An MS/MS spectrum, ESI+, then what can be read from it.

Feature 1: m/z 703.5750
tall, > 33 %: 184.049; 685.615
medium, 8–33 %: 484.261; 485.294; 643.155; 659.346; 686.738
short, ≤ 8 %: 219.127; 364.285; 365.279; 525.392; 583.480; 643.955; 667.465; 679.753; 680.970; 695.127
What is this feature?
A weak lead: PE-Cer 37:1;O2, C39H79N2O6P, [M+H]+. Observed at 35.7 min.
Peaks: 583.480 C30H68N2O6P+ | 365.279 C21H37N2O3+ | 364.285 C22H38NO3+

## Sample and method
Organism or sample type: Homo sapiens
Acquired on: LTQ Orbitrap Velos
Extract: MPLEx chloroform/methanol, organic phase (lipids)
Time: 0 h
Treatment: mock infection
Material: cultured lung cells, lipid extract
Method: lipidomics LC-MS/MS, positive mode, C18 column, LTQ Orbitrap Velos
Strain: Calu-3
Title: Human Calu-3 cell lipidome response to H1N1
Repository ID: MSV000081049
